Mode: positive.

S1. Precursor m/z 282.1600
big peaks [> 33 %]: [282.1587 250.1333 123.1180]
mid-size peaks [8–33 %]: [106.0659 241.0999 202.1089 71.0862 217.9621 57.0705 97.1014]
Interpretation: Tentative composition C17H20N3O+. Elutes at 2.5 min.
Annotated peaks: 282.1587 = C17H20N3O+ precursor | 250.1333 = C16H16N3+ (CH4O lost) | 202.1089 = C12H14N2O+• | 106.0659 = C7H8N+ | 97.1014 = C7H13+ | 71.0862 = C5H11+ | 57.0705 = C4H9+

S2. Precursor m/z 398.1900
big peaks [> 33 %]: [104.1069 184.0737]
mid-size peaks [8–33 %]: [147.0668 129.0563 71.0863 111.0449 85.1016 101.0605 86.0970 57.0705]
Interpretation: Fragments with one fitting formula: 111.0449 C6H7O2+, 104.1069 C5H14NO+, 101.0605 C5H9O2+, 86.0970 C5H12N+, 85.1016 C6H13+, 71.0863 C5H11+, 57.0705 C4H9+. No formula scored well. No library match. Elutes at 1.7 min.

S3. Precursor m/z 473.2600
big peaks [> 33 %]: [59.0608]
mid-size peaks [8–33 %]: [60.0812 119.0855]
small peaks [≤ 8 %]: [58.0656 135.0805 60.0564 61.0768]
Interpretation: Fragments with one fitting formula: 119.0855 C9H11+, 60.0812 C3H10N+, 59.0608 C2H7N2+, 58.0656 C3H8N+. Ranked ion formulas (unconfirmed): C21H37N4O8+, score 0.11. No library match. Elutes at 4.8 min.

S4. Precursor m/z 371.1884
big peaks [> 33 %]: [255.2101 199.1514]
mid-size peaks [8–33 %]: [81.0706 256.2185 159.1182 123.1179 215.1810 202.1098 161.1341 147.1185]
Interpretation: Fragments with one fitting formula: 123.1179 C9H15+, 81.0706 C6H9+. No formula scored well. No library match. Elutes at 4.0 min.

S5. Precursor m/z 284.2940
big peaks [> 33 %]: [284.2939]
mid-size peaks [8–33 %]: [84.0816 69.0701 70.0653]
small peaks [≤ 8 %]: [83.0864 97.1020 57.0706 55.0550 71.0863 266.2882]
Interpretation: Likely formula C18H37NO ([M+H]+, ion C18H38NO+). Elutes at 6.0 min.
Annotated peaks: 284.2939 = C18H38NO+ precursor | 97.1020 = C7H13+ | 84.0816 = C5H10N+ | 83.0864 = C6H11+ | 71.0863 = C5H11+ | 70.0653 = C4H8N+ | 69.0701 = C5H9+ | 57.0706 = C4H9+ | 55.0550 = C4H7+
Candidates for C18H37NO [M+H]+, with the chance of each: N-octadecylidenehydroxylamine, CCCCCCCCCCCCCCCCCC=NO (0.18) | none of these (0.82)

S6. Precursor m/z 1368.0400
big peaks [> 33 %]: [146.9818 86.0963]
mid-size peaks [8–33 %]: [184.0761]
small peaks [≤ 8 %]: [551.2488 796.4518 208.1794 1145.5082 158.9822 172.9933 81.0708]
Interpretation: Fragments with one fitting formula: 86.0963 C5H12N+, 81.0708 C6H9+. No formula scored well. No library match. Elutes at 6.2 min.

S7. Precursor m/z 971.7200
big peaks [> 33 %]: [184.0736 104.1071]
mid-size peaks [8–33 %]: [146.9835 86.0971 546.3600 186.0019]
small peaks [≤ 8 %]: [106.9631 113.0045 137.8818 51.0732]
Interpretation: Fragments with one fitting formula: 104.1071 C5H14NO+, 86.0971 C5H12N+. No formula scored well. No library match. Elutes at 5.4 min.

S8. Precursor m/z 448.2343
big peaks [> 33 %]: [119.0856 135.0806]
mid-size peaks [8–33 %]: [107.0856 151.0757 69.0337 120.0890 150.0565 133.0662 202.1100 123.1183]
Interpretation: Likely formula C24H30O7 ([M+NH4]+, ion C24H34NO7+). Elutes at 3.8 min.
Annotated peaks: 151.0757 = C9H11O2+ | 135.0806 = C9H11O+ | 119.0856 = C9H11+ | 107.0856 = C8H11+ | 69.0337 = C4H5O+

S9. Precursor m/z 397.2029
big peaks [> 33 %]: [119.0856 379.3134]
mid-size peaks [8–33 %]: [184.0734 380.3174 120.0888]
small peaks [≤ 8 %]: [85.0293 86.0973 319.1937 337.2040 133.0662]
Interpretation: Fragments with one fitting formula: 119.0856 C9H11+, 86.0973 C5H12N+, 85.0293 C4H5O2+. No formula scored well. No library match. Elutes at 4.8 min.

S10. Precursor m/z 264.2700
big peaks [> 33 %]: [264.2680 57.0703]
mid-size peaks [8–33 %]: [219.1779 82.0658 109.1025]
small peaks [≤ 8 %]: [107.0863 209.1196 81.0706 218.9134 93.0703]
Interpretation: Tentative composition C18H34N+. This scan alone may not settle the call. Elutes at 4.8 min.
Annotated peaks: 264.2680 = C18H34N+ precursor | 107.0863 = C8H11+ | 93.0703 = C7H9+ | 82.0658 = C5H8N+ | 81.0706 = C6H9+ | 57.0703 = C4H9+

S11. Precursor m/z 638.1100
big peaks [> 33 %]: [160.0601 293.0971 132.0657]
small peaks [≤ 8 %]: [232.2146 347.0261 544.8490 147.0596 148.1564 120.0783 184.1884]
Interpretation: Fragments with one fitting formula: 148.1564 C5H18N5+, 132.0657 C5H10NO3+. No formula scored well. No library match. Elutes at 0.6 min.

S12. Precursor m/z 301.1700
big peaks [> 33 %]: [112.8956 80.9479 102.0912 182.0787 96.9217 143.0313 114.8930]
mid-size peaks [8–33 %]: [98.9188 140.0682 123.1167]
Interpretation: Fragments with one fitting formula: 123.1167 C9H15+. No formula scored well. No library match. Elutes at 0.3 min.

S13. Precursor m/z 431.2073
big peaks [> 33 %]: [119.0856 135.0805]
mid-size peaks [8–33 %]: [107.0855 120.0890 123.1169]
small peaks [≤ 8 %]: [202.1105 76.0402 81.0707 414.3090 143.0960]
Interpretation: The ion is C24H31O7+. This scan alone may not settle the call. Elutes at 3.7 min.
Annotated peaks: 135.0805 = C9H11O+ | 123.1169 = C9H15+ | 119.0856 = C9H11+ | 107.0855 = C8H11+ | 81.0707 = C6H9+

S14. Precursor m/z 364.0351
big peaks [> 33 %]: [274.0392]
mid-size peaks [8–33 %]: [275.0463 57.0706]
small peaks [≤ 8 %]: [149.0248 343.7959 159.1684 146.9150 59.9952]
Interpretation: Fragments with one fitting formula: 57.0706 C4H9+. No formula scored well. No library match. Elutes at 1.5 min.

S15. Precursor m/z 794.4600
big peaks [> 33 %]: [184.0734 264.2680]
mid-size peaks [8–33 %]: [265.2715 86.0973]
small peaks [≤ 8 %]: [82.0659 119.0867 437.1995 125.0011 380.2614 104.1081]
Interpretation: Fragments with one fitting formula: 86.0973 C5H12N+, 82.0659 C5H8N+. No formula scored well. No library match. Elutes at 4.8 min.

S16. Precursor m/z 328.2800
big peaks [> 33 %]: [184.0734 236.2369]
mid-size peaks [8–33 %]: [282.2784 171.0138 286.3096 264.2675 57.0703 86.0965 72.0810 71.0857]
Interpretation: Fragments with one fitting formula: 86.0965 C5H12N+, 72.0810 C4H10N+, 71.0857 C5H11+, 57.0703 C4H9+. No formula scored well. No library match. Elutes at 5.4 min.

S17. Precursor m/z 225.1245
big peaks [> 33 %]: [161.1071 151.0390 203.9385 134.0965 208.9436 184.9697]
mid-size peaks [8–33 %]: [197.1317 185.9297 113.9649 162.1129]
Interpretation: The ion is C11H17N2O3+. This scan alone may not settle the call. Elutes at 1.0 min.

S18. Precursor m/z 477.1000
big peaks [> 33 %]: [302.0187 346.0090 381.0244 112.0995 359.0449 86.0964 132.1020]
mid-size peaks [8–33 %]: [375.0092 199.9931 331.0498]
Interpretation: Fragments with one fitting formula: 86.0964 C5H12N+. No formula scored well. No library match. Elutes at 0.4 min.

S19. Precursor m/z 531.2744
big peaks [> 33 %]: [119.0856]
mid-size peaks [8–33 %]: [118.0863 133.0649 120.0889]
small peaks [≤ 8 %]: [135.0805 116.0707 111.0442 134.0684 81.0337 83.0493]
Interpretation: Fragments with one fitting formula: 119.0856 C9H11+, 118.0863 C5H12NO2+. No formula scored well. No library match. Elutes at 4.8 min.

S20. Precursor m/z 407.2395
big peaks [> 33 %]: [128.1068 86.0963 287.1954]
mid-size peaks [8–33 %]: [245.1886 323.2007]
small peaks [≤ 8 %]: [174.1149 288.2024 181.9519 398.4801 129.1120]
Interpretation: Fragments with one fitting formula: 86.0963 C5H12N+. Ranked ion formulas (unconfirmed): C18H35N2O8+, score 0.13. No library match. Elutes at 2.5 min.

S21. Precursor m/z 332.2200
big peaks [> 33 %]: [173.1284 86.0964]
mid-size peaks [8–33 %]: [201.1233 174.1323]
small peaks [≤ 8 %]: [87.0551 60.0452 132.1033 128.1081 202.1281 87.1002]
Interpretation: [M+H]+ of C15H29N3O5; a weak lead is Ser-Ile-Leu, CCC(C)C(NC(=O)C(N)CO)C(=O)NC(CC(C)C)C(=O)O or something close to it. Class: Carboxylic acids and derivatives. Elutes at 2.1 min.
Annotated peaks: 201.1233 = C9H17N2O3+ | 173.1284 = C8H17N2O2+ | 87.0551 = C3H7N2O+ | 86.0964 = C5H12N+ | 60.0452 = C2H6NO+
Candidates for C15H29N3O5 [M+H]+, with the chance of each: Ser-Ile-Ile, CCC(C)C(NC(=O)C(NC(=O)C(N)CO)C(C)CC)C(=O)O (0.16) | Ser-Ile-Leu, CCC(C)C(NC(=O)C(N)CO)C(=O)NC(CC(C)C)C(=O)O (0.10) | Ser-Leu-Leu, CC(C)CC(NC(=O)C(CC(C)C)NC(=O)C(N)CO)C(=O)O (0.04) | Ser-Leu-Ile, CCC(C)C(NC(=O)C(CC(C)C)NC(=O)C(N)CO)C(=O)O (0.04) | none of these (0.66)

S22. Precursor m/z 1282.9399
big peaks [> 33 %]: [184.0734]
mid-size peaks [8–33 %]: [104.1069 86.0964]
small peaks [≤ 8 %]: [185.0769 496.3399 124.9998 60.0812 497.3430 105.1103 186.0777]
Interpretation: Fragments with one fitting formula: 104.1069 C5H14NO+, 86.0964 C5H12N+. No formula scored well. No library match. Elutes at 5.1 min.

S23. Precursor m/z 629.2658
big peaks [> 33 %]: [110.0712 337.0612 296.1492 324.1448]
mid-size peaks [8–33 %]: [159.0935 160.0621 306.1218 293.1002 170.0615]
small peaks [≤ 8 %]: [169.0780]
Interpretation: Tentative composition C27H37N10O6S+. Elutes at 0.6 min.
Annotated peaks: 160.0621 = C7H6N5+ | 110.0712 = C5H8N3+

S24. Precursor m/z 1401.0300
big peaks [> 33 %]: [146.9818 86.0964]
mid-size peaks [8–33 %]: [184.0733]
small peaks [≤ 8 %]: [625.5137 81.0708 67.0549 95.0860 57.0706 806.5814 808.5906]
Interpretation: Fragments with one fitting formula: 86.0964 C5H12N+, 81.0708 C6H9+. No formula scored well. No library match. Elutes at 5.8 min.

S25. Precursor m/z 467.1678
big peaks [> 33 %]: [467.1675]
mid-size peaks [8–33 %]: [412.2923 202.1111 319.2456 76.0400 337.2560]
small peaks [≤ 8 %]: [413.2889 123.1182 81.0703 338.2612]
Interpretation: Fragments with one fitting formula: 81.0703 C6H9+, 76.0400 C2H6NO2+. No formula scored well. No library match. Elutes at 3.8 min.

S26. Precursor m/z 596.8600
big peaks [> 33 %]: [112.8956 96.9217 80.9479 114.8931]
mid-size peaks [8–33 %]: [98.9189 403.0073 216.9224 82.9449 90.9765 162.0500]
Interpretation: Likely inorganic or metal-containing ion. Elutes at 0.3 min.

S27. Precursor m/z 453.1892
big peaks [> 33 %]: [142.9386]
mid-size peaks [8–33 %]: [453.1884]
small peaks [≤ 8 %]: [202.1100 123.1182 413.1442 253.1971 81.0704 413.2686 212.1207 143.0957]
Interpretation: The ion is C24H30NaO7+. This ion alone may not settle the call. Much of the strong signal is not assigned to this ion. Elutes at 3.7 min.

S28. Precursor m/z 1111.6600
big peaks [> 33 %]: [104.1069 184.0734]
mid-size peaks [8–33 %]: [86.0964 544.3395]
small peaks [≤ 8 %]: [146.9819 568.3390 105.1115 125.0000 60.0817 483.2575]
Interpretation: Fragments with one fitting formula: 104.1069 C5H14NO+, 86.0964 C5H12N+. No formula scored well. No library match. Elutes at 5.0 min.

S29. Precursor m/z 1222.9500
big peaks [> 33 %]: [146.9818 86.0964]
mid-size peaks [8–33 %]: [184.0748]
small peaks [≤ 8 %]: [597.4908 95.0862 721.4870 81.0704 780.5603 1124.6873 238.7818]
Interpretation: Fragments with one fitting formula: 95.0862 C7H11+, 86.0964 C5H12N+. No formula scored well. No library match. Elutes at 5.8 min.

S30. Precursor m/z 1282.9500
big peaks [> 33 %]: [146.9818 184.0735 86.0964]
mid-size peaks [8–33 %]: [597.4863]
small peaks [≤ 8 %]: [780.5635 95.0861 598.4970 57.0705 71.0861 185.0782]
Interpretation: Fragments with one fitting formula: 95.0861 C7H11+, 86.0964 C5H12N+. No formula scored well. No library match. Elutes at 5.8 min.

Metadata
Source: Homo sapiens
Instrument: Q Exactive
Study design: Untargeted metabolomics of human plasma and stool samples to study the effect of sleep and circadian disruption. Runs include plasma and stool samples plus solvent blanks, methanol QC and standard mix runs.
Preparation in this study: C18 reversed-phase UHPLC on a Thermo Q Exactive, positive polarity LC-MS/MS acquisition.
This injection: material: blood plasma; method: C18 RP-UHPLC, positive mode, Q Exactive
Study: ONR HumanStudy
Repository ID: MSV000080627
